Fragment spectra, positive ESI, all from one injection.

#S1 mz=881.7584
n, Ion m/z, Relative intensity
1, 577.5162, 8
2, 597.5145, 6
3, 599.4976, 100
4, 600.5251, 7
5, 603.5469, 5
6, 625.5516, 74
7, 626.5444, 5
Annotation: Ion formula C55H102NaO6+; adduct and structure open. A better scan would help confirm this. Eluted at 1683 s.

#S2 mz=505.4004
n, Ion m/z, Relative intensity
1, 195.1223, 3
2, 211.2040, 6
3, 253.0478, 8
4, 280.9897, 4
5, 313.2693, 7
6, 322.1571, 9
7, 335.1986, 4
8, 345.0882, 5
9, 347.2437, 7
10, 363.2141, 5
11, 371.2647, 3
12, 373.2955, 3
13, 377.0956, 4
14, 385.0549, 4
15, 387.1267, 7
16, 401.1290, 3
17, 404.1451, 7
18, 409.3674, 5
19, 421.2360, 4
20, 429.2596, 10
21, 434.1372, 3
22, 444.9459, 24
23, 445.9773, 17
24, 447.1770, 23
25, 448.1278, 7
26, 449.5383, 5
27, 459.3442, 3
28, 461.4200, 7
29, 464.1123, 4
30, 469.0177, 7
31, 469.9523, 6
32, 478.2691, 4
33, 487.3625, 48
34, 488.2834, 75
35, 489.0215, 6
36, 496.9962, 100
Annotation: Best ion formula, uncertain: C30H53N2O4+. A better scan would help confirm this. Eluted at 1662 s.

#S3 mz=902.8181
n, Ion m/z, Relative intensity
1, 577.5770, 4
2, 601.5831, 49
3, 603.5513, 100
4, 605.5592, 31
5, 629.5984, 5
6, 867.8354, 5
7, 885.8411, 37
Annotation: Ion formula C57H108NO6+; adduct and structure open. Eluted at 1690 s.

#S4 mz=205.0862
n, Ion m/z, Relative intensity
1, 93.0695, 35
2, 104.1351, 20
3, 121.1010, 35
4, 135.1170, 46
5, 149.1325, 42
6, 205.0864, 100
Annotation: Ion formula C12H13O3+; adduct and structure open. A better scan would help confirm this. Eluted at 1678 s.

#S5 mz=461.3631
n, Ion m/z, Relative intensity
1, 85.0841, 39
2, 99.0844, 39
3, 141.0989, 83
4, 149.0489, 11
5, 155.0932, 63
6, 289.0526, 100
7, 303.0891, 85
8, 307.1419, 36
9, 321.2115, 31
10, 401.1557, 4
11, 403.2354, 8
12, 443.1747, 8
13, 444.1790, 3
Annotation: Best ion formula, uncertain: C29H49O4+. This ion alone may not settle the call. Much of the strong signal is not assigned to this ion. Eluted at 1647 s.

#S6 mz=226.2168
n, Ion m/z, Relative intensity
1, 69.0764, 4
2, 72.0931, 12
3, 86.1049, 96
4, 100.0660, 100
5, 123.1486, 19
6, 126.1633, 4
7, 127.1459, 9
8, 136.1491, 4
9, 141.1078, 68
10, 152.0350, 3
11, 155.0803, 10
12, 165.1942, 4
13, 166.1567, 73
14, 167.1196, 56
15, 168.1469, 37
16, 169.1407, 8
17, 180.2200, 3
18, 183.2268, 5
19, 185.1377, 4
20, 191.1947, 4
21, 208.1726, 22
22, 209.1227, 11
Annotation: Best ion formula, uncertain: C14H28NO+. A better scan would help confirm this. Much of the strong signal is not assigned to this ion. Eluted at 1686 s.

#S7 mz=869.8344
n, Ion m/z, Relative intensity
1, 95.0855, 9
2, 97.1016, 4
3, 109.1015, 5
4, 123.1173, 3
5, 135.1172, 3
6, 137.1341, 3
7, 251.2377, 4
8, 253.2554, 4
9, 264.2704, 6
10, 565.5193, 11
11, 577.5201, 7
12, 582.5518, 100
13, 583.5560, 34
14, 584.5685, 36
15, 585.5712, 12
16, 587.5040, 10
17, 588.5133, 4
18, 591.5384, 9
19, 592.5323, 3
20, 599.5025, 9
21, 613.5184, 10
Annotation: Fragments with one fitting formula: 109.1015 C8H13+, 95.0855 C7H11+. No formula scored well. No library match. Eluted at 1691 s.

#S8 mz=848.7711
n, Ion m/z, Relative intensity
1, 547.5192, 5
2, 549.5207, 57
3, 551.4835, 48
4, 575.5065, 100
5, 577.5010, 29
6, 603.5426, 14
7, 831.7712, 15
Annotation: Likely formula C53H98O6 ([M+NH4]+, ion C53H102NO6+). Eluted at 1658 s.

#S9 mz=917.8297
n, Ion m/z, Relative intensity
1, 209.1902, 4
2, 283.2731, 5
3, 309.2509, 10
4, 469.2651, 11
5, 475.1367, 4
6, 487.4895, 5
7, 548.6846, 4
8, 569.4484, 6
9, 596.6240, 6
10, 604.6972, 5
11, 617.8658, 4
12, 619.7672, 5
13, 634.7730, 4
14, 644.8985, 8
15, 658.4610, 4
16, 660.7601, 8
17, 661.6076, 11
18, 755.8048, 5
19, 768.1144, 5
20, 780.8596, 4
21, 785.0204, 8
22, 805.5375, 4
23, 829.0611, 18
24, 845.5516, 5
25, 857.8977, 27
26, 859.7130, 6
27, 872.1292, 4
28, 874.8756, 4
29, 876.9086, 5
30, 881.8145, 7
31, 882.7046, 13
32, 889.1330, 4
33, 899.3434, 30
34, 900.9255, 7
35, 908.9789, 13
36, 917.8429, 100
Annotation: Best ion formula, uncertain: C57H109N2O6+. This ion alone may not settle the call. Eluted at 1683 s.

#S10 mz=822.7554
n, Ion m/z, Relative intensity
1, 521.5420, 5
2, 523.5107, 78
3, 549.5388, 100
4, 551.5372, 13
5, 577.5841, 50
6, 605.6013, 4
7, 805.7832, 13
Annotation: Best ion formula, uncertain: C51H100NO6+. Eluted at 1652 s.

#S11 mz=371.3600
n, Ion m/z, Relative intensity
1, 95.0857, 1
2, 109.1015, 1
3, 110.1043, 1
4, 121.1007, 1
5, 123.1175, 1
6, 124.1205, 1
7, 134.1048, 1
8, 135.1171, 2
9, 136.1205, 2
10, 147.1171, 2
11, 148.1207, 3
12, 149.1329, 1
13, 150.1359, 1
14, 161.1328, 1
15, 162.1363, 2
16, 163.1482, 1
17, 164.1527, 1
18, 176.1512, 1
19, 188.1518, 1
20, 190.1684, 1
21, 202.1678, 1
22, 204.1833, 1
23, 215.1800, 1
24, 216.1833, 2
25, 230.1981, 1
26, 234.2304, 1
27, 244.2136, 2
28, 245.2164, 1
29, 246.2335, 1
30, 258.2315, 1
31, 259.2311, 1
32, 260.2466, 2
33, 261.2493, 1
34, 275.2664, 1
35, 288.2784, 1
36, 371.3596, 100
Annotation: Fragments with one fitting formula: 149.1329 C11H17+, 147.1171 C11H15+, 135.1171 C10H15+, 109.1015 C8H13+, 95.0857 C7H11+. No formula scored well. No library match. Eluted at 1699 s.

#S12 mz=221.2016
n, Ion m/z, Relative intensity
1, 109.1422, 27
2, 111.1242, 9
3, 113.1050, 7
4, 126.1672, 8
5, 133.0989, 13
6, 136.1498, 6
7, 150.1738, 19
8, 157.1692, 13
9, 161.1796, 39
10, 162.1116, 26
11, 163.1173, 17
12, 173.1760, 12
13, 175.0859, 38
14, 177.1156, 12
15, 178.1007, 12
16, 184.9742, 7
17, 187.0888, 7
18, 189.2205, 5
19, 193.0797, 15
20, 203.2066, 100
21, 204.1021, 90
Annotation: Neutral losses: C2H4O2 to 161.1796. No formula scored well. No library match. Eluted at 1703 s.

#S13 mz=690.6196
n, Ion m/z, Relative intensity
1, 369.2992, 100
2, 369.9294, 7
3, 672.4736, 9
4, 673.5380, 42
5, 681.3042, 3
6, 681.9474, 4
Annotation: Best ion formula, uncertain: C47H80NO2+. A better scan would help confirm this. Eluted at 1681 s.

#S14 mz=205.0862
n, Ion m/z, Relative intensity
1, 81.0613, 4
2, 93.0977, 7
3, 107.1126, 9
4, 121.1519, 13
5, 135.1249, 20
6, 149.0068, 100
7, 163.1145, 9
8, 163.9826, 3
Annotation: Ion formula C12H13O3+; adduct and structure open. A better scan would help confirm this. Much of the strong signal is not assigned to this ion. Eluted at 1703 s.

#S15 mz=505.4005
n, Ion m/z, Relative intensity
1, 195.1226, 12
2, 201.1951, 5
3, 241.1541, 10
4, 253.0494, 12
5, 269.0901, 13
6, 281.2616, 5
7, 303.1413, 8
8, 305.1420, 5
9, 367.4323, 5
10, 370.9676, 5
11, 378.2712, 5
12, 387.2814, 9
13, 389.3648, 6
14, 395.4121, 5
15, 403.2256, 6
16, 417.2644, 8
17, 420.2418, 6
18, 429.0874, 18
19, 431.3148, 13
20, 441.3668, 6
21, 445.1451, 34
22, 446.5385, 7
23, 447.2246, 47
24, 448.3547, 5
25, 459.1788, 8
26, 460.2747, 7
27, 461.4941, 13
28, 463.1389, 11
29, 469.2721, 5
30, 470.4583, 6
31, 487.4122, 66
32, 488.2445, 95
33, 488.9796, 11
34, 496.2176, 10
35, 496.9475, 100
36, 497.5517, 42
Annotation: Best ion formula, uncertain: C30H53N2O4+. A better scan would help confirm this. Much of the strong signal is not assigned to this ion. Eluted at 1706 s.

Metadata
Instrument: LTQ Velos ETD
Run type: pooled QC
Method: LC-MS/MS lipidomics, positive mode
Title: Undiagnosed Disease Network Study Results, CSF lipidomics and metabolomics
